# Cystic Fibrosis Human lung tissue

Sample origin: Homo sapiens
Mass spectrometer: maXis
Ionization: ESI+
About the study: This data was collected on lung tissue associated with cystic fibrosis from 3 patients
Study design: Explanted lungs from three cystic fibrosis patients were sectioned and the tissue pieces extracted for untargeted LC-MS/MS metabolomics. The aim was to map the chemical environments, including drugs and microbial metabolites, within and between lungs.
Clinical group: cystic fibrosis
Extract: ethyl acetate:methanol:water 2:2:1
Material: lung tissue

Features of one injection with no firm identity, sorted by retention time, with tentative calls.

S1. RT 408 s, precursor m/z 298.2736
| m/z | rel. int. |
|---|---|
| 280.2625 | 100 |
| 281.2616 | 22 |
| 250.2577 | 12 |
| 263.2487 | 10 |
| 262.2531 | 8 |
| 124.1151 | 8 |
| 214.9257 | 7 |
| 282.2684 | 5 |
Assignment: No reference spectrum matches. Formula candidates: C18H36NO2+, score 0.83. Top candidate: [M+H]+ of C18H35NO2. Assuming C18H36NO2+: fragment formulas: 280.2625 C18H34NO+, 262.2531 C18H32N+. Mass differences fit H2O to 280.2625.

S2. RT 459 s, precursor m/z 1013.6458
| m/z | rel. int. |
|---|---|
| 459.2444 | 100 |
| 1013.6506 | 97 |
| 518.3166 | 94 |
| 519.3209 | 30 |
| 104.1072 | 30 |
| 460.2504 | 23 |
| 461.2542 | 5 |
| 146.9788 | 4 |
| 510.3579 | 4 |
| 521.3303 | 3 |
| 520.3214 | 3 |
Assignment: Composition C48H100N2NaO14P2+; not identified further.

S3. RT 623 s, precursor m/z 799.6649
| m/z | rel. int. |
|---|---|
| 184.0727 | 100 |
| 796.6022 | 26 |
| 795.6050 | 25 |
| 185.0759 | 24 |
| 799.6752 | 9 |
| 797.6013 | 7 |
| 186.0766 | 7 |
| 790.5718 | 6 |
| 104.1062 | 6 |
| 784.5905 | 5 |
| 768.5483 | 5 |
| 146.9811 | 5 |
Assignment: Likely the lipid SM 41:2;O2 (C46H91N2O6P, [M+H]+). Estimated probability 0.73.
Peaks:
- 799.6752 C46H92N2O6P+ precursor
- 104.1062 C5H14NO+

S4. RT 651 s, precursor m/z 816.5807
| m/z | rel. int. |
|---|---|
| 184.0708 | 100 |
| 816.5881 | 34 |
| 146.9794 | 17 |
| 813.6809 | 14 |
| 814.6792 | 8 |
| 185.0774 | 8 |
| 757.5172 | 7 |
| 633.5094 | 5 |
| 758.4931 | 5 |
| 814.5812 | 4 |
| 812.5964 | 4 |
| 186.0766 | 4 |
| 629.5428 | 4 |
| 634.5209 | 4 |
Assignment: Tentative composition C46H84NNaO7P+. Likely class: Glycerophospholipids. This scan alone may not settle the call. Estimated probability 0.69.
Peaks:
- 816.5881 C46H84NNaO7P+ precursor
- 757.5172 C43H75NaO7P+

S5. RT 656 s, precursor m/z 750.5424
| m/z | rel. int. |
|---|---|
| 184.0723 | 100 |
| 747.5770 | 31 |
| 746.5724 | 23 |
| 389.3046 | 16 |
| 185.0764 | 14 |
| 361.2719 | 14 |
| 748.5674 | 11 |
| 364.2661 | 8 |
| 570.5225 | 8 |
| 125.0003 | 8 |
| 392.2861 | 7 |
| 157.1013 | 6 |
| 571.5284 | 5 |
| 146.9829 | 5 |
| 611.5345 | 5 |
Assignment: Tentative composition C43H77NO7P+. Estimated probability 0.73.
Peaks:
- 570.5225 C38H68NO2+
- 389.3046 C25H41O3+
- 364.2661 C25H34NO+
- 361.2719 C23H37O3+
- 157.1013 C12H13+

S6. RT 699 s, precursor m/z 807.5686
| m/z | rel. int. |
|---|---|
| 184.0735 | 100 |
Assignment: Likely the lipid PC 38:6 (C46H80NO8P, [M+H]+). What was isolated is the M+1 isotope of that ion. Estimated probability 0.71.

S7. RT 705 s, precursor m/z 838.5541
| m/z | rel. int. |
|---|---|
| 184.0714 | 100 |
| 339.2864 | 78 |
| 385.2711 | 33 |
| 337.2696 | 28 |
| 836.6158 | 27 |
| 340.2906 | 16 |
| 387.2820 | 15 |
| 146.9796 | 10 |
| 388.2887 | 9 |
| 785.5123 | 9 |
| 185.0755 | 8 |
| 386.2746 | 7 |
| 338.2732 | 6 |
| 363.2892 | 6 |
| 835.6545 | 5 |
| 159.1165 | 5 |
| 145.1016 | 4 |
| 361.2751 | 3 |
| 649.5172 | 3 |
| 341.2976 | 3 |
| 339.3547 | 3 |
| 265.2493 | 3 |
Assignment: Tentative composition C46H81NO10P+.

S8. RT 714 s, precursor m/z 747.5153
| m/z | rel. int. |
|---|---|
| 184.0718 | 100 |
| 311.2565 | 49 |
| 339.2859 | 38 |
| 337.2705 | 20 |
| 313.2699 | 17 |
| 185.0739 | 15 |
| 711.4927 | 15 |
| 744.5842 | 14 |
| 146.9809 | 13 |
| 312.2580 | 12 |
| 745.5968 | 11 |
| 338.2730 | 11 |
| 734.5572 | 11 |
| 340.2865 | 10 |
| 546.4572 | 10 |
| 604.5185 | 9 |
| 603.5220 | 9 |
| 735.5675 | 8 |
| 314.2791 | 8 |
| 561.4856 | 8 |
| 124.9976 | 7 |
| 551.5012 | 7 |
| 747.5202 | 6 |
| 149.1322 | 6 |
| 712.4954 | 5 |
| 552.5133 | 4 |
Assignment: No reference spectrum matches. No formula scored well. Mass differences fit 2 H2O to 711.4927.
